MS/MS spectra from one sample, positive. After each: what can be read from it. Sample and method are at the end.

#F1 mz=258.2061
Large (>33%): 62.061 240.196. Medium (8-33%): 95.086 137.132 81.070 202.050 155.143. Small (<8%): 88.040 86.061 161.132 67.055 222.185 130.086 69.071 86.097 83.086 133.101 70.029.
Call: Tentatively the lipid NAE 12:1;O (C14H27NO3, [M+H]+). RT = 11.7 min.
Annotated peaks: m/z 62.061 C2H8NO+; m/z 67.055 C5H7+; m/z 81.070 C6H9+; m/z 86.061 C4H8NO+; m/z 88.040 C3H6NO2+; m/z 95.086 C7H11+; m/z 130.086 C6H12NO2+; m/z 137.132 C10H17+; m/z 155.143 C10H19O+; m/z 161.132 C12H17+ loss of C2H11NO3; m/z 222.185 C14H24NO+ loss of 2 H2O; m/z 240.196 C14H26NO2+ loss of H2O

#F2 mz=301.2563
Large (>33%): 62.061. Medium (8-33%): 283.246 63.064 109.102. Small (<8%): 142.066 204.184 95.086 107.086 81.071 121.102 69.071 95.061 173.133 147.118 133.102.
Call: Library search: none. No confident formula. Mass differences fit H2O to 283.246. Fragments with one fitting formula: 95.086 C7H11+. RT = 11.7 min

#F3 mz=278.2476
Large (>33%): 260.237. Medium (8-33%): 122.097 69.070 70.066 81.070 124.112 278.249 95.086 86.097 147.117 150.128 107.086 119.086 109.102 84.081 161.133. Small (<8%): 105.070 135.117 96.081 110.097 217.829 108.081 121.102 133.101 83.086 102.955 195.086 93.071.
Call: Likely formula C18H31NO ([M+H]+, ion C18H32NO+). RT = 11.7 min.
Structure candidates for C18H31NO [M+H]+, most likely first: CCC=CC1C=CC2CCCC2C1CCC(O)C(C)N (11%); Lepadin B, CCCCC=CC=CC1CCCC2NC(C)C(O)CC12 (11%); other (78%)
Annotated peaks: m/z 69.070 C5H9+; m/z 70.066 C4H8N+; m/z 81.070 C6H9+; m/z 83.086 C6H11+; m/z 84.081 C5H10N+; m/z 86.097 C5H12N+; m/z 93.071 C7H9+; m/z 95.086 C7H11+; m/z 96.081 C6H10N+; m/z 105.070 C8H9+; m/z 107.086 C8H11+; m/z 108.081 C7H10N+; m/z 109.102 C8H13+; m/z 110.097 C7H12N+; m/z 119.086 C9H11+; m/z 121.102 C9H13+; m/z 122.097 C8H12N+; m/z 124.112 C8H14N+; m/z 133.101 C10H13+; m/z 135.117 C10H15+; m/z 147.117 C11H15+; m/z 150.128 C10H16N+; m/z 161.133 C12H17+; m/z 260.237 C18H30N+ loss of H2O; m/z 278.249 C18H32NO+ (precursor)

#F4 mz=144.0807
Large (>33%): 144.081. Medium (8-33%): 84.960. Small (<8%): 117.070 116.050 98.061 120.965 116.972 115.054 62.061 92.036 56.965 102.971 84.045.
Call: Ion formula probably C10H10N+. RT = 11.8 min

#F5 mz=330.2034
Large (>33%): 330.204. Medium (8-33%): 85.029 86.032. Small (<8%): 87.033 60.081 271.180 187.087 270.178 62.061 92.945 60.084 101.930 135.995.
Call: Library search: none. No confident formula. Fragments with one fitting formula: 85.029 C4H5O2+, 60.081 C3H10N+. Possible markers: 85.029 (the acylcarnitine marker). RT = 11.8 min

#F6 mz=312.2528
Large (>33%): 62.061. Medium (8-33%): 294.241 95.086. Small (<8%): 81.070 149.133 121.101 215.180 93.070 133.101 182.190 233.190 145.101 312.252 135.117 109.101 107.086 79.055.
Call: Tentatively the lipid NAE 16:2;O (C18H33NO3, [M+H]+). RT = 11.8 min.
Annotated peaks: m/z 62.061 C2H8NO+; m/z 81.070 C6H9+; m/z 93.070 C7H9+; m/z 95.086 C7H11+; m/z 121.101 C9H13+; m/z 133.101 C10H13+; m/z 149.133 C11H17+; m/z 182.190 C12H24N+; m/z 215.180 C16H23+ loss of C2H11NO3; m/z 312.252 C18H34NO3+ (precursor)

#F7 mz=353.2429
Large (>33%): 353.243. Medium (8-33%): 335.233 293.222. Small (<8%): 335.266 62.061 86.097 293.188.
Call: Ion formula probably C19H33N2O4+. RT = 11.8 min.
Annotated peaks: m/z 335.233 C19H31N2O3+ loss of H2O; m/z 353.243 C19H33N2O4+ (precursor)

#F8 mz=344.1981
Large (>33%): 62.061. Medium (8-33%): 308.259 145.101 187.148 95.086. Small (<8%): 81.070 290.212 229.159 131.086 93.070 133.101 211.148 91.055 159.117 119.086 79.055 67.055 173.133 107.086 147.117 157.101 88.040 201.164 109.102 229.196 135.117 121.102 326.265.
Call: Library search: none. Ranked ion formulas (unconfirmed): C17H31NO4P+, score 0.37. Fragments with one fitting formula: 159.117 C12H15+, 145.101 C11H13+, 133.101 C10H13+, 131.086 C10H11+, 119.086 C9H11+, 95.086 C7H11+, 93.070 C7H9+, 91.055 C7H7+, 81.070 C6H9+, 62.061 C2H8NO+. RT = 11.8 min

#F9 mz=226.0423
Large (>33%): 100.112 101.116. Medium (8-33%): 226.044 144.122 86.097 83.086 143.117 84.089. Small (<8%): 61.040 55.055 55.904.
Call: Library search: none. No confident formula. RT = 11.8 min

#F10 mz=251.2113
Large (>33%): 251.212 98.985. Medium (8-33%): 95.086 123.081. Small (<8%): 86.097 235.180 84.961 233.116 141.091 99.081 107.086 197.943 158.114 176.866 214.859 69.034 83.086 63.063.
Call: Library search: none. No confident formula. Fragments with one fitting formula: 123.081 C8H11O+, 107.086 C8H11+, 99.081 C6H11O+, 95.086 C7H11+, 86.097 C5H12N+, 83.086 C6H11+, 69.034 C4H5O+. RT = 11.9 min

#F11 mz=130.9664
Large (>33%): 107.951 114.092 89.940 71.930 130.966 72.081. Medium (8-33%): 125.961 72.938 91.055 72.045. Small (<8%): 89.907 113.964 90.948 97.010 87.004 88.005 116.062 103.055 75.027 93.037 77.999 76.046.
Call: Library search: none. No confident formula. RT = 11.9 min

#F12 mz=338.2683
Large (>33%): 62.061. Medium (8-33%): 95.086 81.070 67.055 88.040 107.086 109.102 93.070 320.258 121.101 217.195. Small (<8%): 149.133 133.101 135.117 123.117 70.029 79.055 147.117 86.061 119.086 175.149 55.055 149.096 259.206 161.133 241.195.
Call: Tentatively the lipid NAE 18:3;O (C20H35NO3, [M+H]+). RT = 11.9 min.
Annotated peaks: m/z 62.061 C2H8NO+; m/z 67.055 C5H7+; m/z 70.029 C3H4NO+; m/z 79.055 C6H7+; m/z 81.070 C6H9+; m/z 86.061 C4H8NO+; m/z 88.040 C3H6NO2+; m/z 93.070 C7H9+; m/z 95.086 C7H11+; m/z 107.086 C8H11+; m/z 109.102 C8H13+; m/z 119.086 C9H11+; m/z 121.101 C9H13+; m/z 123.117 C9H15+; m/z 133.101 C10H13+; m/z 135.117 C10H15+; m/z 147.117 C11H15+; m/z 149.133 C11H17+; m/z 175.149 C13H19+

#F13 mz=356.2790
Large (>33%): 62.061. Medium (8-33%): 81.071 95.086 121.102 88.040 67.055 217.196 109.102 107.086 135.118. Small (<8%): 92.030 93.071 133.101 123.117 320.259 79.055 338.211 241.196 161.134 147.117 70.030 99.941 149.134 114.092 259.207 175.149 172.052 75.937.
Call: Tentatively the lipid NAE 18:2;O2 (C20H37NO4, [M+H]+). RT = 11.9 min.
Annotated peaks: m/z 62.061 C2H8NO+; m/z 67.055 C5H7+; m/z 70.030 C3H4NO+; m/z 79.055 C6H7+; m/z 81.071 C6H9+; m/z 88.040 C3H6NO2+; m/z 93.071 C7H9+; m/z 95.086 C7H11+; m/z 107.086 C8H11+; m/z 109.102 C8H13+; m/z 114.092 C6H12NO+; m/z 121.102 C9H13+; m/z 123.117 C9H15+; m/z 133.101 C10H13+; m/z 135.118 C10H15+; m/z 147.117 C11H15+; m/z 149.134 C11H17+; m/z 161.134 C12H17+; m/z 241.196 C18H25+; m/z 320.259 C20H34NO2+ loss of 2 H2O

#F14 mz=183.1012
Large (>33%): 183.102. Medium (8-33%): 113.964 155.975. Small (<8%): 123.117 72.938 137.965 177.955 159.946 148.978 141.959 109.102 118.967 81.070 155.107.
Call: Ion formula probably C10H15O3+. This spectrum alone may not be enough to confirm it. RT = 11.9 min

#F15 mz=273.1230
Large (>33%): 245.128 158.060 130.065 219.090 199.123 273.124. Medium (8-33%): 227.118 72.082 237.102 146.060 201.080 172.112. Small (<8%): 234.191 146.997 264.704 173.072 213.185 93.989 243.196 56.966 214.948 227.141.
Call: Likely formula C15H16N2O3 ([M+H]+, ion C15H17N2O3+). RT = 11.9 min.
Annotated peaks: m/z 72.082 C4H10N+; m/z 130.065 C9H8N+; m/z 146.060 C9H8NO+; m/z 158.060 C10H8NO+; m/z 172.112 C12H14N+; m/z 173.072 C10H9N2O+; m/z 199.123 C13H15N2+ loss of C2H2O3; m/z 201.080 C12H11NO2+•; m/z 219.090 C12H13NO3+•; m/z 227.118 C14H15N2O+ loss of CH2O2; m/z 237.102 C15H13N2O+ loss of 2 H2O; m/z 245.128 C14H17N2O2+ loss of CO; m/z 273.124 C15H17N2O3+ (precursor)

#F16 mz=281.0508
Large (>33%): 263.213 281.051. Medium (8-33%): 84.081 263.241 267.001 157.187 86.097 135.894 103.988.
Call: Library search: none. No confident formula. RT = 11.9 min

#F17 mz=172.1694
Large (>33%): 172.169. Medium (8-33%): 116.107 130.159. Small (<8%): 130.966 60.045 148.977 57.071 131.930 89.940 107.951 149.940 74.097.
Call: Tentatively N,N-Dibutylacetamide, CCCCN(CCCC)C(C)=O (C10H21NO, [M+H]+). RT = 11.9 min.
Structure candidates for C10H21NO [M+H]+, most likely first: N,N-Dibutylacetamide, CCCCN(CCCC)C(C)=O (67%); other (33%)
Annotated peaks: m/z 57.071 C4H9+; m/z 60.045 C2H6NO+; m/z 74.097 C4H12N+ loss of C6H10O; m/z 116.107 C6H14NO+ loss of C4H8; m/z 130.159 C8H20N+ loss of C2H2O; m/z 172.169 C10H22NO+ (precursor)

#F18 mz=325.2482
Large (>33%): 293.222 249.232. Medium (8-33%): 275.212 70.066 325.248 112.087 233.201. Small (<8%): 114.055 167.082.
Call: Ion formula C18H33N2O3+; adduct and structure open. RT = 12.0 min

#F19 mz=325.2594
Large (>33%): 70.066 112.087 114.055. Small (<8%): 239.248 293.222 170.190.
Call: Likely formula C17H32N4O2 ([M+H]+, ion C17H33N4O2+). RT = 12.0 min.
Annotated peaks: m/z 70.066 C4H8N+; m/z 112.087 C5H10N3+; m/z 114.055 C5H8NO2+; m/z 170.190 C11H24N+

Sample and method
Species: Caenorhabditis elegans
Instrument: Q Exactive HF
Material: spent medium (exo-metabolome)
Method: MS2 acquisition: top5
Genotype: wild type (N2)
Dataset: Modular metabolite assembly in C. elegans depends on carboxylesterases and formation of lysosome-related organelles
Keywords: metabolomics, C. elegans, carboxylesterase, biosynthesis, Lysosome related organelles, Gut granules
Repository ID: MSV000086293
